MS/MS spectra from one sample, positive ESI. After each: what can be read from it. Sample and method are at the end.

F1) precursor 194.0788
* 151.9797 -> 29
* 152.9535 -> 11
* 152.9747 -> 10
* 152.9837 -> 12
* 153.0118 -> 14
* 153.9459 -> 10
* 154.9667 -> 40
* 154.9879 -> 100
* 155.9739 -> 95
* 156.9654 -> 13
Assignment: Likely inorganic or metal-containing ion. A better scan would help confirm this. Confidence 0.72. RT 4.6 min.

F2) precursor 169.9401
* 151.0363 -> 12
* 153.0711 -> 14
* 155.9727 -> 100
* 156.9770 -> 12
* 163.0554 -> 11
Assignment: Likely inorganic or metal-containing ion. A better scan would help confirm this. Confidence 0.78. RT 4.6 min.

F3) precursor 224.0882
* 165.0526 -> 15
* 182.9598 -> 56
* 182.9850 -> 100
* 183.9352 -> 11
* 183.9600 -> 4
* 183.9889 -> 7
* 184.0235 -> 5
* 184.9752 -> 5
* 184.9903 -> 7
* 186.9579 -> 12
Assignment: Likely inorganic or metal-containing ion. Confidence 0.80. RT 4.6 min.

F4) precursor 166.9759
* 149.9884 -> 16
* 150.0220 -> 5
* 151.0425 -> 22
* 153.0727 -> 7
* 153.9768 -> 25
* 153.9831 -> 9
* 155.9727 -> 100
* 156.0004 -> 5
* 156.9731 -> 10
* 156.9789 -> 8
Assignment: Likely inorganic or metal-containing ion. Confidence 0.80. RT 4.6 min.

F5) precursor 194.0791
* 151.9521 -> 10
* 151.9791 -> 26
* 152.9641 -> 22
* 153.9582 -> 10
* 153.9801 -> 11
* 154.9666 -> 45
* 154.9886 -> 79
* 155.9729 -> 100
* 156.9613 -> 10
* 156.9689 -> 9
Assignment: Likely inorganic or metal-containing ion. A better scan would help confirm this. Confidence 0.76. RT 4.6 min.

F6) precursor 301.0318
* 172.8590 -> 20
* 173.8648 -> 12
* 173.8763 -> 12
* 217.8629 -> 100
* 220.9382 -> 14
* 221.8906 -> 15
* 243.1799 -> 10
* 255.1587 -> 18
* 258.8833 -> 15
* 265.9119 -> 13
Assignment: Likely inorganic or metal-containing ion. Confidence 0.65. RT 4.6 min.

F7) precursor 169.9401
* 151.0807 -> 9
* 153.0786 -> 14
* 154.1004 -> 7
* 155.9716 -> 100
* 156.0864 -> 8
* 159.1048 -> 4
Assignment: Likely inorganic or metal-containing ion. A better scan would help confirm this. Confidence 0.78. RT 4.6 min.

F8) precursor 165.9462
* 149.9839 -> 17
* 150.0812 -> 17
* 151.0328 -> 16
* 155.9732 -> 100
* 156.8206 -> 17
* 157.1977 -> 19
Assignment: Likely inorganic or metal-containing ion. A better scan would help confirm this. Confidence 0.67. RT 4.6 min.

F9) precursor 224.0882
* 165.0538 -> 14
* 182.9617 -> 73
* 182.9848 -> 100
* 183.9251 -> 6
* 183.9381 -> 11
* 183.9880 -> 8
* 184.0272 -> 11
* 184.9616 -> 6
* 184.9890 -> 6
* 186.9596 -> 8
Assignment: Likely inorganic or metal-containing ion. Confidence 0.80. RT 4.6 min.

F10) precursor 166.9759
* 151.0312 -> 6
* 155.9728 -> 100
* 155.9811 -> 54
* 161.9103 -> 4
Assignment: Likely inorganic or metal-containing ion. Confidence 0.80. RT 4.7 min.

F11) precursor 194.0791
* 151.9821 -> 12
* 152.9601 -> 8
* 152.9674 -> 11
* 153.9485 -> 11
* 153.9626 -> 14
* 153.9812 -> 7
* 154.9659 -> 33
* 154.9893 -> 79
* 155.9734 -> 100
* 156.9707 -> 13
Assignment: Likely inorganic or metal-containing ion. A better scan would help confirm this. Confidence 0.77. RT 4.7 min.

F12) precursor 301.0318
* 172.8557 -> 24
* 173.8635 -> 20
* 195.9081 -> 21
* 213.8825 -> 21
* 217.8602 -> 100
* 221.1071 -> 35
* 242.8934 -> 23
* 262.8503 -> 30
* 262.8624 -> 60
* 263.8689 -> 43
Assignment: Likely inorganic or metal-containing ion. Confidence 0.65. RT 4.7 min.

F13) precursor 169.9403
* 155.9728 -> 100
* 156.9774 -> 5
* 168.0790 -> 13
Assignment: Likely inorganic or metal-containing ion. A better scan would help confirm this. Confidence 0.77. RT 4.7 min.

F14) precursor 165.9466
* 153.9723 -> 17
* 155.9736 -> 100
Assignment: Likely inorganic or metal-containing ion. A better scan would help confirm this. Confidence 0.77. RT 4.7 min.

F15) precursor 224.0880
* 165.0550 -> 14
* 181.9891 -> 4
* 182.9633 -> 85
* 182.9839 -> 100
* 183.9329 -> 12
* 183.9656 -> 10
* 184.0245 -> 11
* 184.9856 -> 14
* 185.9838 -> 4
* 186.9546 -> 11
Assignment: Likely inorganic or metal-containing ion. Confidence 0.80. RT 4.7 min.

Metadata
Method: UPLC-QTOF DDA MS/MS, 1 uL injection
Run type: blank
Project: Zostera 171106 CDWpeak 150-1200mz
MassIVE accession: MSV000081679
